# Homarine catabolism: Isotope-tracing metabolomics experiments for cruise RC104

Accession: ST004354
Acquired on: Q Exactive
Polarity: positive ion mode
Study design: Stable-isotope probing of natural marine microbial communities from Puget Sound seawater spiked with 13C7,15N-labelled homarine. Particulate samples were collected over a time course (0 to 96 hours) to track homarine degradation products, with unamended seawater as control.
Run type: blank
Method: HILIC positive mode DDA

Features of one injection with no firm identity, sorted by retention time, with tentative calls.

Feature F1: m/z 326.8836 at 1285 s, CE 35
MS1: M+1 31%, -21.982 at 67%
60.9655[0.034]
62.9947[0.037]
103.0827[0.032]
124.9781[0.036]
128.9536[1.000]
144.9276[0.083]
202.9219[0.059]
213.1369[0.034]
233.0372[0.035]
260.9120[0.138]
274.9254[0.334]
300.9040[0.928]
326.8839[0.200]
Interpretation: Likely inorganic or metal-containing ion. (p = 0.80)

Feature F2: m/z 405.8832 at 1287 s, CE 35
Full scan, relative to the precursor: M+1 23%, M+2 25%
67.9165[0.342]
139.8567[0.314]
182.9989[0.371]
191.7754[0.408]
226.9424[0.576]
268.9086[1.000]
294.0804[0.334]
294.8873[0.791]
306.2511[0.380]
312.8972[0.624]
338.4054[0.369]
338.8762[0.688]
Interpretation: Likely inorganic or metal-containing ion. (p = 0.65)

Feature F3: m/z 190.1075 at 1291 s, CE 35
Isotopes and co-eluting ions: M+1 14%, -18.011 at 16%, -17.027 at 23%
56.9400[0.036]
66.9637[0.043]
75.8756[0.037]
80.0781[0.039]
98.0605[0.311] C5H8NO+ (loss of C3H8O3)
116.0709[1.000] C5H10NO2+ (loss of C3H6O2)
130.9332[0.046]
134.1488[0.046]
148.9436[0.095]
149.0234[0.125]
159.0874[0.043]
182.1723[0.040]
184.9267[0.061]
190.1075[0.368] C8H16NO4+ (precursor)
Interpretation: Tentative composition C8H16NO4+. This spectrum alone may not be enough to confirm it. (p = 0.84)

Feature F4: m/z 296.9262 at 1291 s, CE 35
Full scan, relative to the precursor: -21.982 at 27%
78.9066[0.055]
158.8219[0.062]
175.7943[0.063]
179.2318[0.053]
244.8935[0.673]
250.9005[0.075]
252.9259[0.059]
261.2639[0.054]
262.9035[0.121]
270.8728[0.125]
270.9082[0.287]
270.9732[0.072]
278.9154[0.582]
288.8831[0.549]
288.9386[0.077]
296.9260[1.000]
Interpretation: Likely inorganic or metal-containing ion. (p = 0.80)

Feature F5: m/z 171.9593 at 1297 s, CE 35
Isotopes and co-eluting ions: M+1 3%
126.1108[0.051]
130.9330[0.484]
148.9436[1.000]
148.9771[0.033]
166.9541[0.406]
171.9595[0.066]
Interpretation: Likely inorganic or metal-containing ion. (p = 0.80)

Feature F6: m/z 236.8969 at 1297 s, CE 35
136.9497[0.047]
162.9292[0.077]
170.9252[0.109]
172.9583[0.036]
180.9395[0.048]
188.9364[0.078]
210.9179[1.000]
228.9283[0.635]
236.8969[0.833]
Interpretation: Likely inorganic or metal-containing ion. (p = 0.80)

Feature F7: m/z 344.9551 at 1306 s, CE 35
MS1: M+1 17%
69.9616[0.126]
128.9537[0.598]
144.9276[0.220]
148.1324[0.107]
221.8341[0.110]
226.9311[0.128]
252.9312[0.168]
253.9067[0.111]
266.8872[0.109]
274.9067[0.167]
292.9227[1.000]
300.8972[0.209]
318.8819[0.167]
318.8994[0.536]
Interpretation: Likely inorganic or metal-containing ion. (p = 0.80)

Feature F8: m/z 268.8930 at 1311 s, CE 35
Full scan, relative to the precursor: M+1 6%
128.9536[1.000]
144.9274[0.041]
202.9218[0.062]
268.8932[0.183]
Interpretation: Likely inorganic or metal-containing ion. (p = 0.80)

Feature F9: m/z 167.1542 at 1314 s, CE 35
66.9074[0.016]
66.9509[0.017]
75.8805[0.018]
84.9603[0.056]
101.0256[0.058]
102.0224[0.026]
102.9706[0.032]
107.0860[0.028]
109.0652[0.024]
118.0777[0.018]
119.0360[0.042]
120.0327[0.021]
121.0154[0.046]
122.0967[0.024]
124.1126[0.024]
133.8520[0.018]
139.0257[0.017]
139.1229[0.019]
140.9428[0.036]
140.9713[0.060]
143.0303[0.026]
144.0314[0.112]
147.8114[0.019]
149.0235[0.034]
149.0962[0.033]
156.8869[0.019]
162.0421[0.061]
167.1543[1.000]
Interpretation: Tentative composition C10H19N2+. This spectrum alone may not be enough to confirm it. The spectrum may be mixed.

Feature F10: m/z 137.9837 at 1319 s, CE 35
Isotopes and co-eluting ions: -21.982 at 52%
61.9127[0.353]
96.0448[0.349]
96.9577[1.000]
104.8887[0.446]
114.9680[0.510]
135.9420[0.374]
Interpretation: Likely inorganic or metal-containing ion. (p = 0.65)

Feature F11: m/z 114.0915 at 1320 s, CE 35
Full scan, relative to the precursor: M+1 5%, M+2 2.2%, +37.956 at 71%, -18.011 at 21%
55.0549[0.006] C4H7+ (loss of C2H5NO)
58.0659[0.009] C3H8N+ (loss of C3H4O)
68.0501[0.009] C4H6N+ (loss of C2H6O)
69.0706[0.043] C5H9+ (loss of CH3NO)
70.0658[0.025] C4H8N+ (loss of C2H4O)
71.0692[0.022]
71.0862[0.009] C5H11+ (loss of HNCO)
72.0814[0.028] C4H10N+ (loss of C2H2O)
79.0549[0.054] C6H7+ (loss of H2O + NH3)
85.0765[0.041]
86.0606[0.015] C4H8NO+ (loss of C2H4)
86.0970[0.010] C5H12N+ (loss of CO)
96.0813[0.058] C6H10N+ (loss of H2O)
97.0653[0.022] C6H9O+ (loss of NH3)
97.0847[0.029]
114.0916[1.000] C6H12NO+ (precursor)
Interpretation: Ion C6H12NO+, likely [M+H]+ of C6H11NO; structure open. (p = 0.77).
Chance of each structure for C6H13NO2 [M+H-H2O]+: Aminocaproic acid, NCCCCCC(=O)O: 8%; Leucine, CC(C)CC(N)C(=O)O: 3%; none of these: 89%

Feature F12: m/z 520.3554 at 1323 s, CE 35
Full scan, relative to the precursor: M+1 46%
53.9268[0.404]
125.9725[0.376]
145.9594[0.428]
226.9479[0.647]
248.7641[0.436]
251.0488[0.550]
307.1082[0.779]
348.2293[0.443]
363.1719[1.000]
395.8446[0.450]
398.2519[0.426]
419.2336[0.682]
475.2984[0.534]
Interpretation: Tentative composition C30H51NO4P+. A better scan would help confirm this.

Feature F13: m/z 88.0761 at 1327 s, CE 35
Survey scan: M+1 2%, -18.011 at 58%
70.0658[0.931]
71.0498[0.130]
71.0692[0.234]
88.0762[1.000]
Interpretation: Neutral losses: NH3 to 71.0498, H2O to 70.0658. Low-mass fragments fit 71.0498 C4H7O+.

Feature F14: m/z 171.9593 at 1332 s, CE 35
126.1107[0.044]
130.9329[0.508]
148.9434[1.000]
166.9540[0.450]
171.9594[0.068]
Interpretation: Likely inorganic or metal-containing ion. (p = 0.80)

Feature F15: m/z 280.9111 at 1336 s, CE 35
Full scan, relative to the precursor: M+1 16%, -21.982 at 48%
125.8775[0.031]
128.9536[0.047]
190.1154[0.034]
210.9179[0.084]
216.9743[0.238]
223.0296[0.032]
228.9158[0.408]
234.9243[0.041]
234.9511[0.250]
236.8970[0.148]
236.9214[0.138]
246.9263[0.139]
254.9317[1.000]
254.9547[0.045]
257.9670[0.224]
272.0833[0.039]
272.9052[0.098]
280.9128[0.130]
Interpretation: Likely inorganic or metal-containing ion. (p = 0.80)

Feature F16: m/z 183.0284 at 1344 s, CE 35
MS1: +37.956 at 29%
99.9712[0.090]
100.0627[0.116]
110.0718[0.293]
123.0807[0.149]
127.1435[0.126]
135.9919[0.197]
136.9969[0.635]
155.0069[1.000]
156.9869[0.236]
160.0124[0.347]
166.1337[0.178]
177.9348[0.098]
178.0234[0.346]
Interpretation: Not annotated.

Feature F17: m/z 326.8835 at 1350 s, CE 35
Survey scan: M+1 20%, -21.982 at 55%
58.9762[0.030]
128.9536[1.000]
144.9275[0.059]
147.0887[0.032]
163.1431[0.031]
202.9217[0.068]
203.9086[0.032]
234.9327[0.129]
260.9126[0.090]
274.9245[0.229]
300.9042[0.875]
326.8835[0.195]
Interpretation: Likely inorganic or metal-containing ion. (p = 0.80)

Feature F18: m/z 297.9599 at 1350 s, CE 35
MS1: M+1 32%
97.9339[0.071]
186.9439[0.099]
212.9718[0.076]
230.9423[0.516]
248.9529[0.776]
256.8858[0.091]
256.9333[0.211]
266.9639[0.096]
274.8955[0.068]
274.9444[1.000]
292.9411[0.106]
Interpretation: Likely inorganic or metal-containing ion. (p = 0.80)

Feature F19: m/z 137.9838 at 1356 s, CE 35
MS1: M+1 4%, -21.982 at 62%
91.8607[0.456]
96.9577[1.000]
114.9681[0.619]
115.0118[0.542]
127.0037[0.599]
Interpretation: Likely inorganic or metal-containing ion. (p = 0.65)
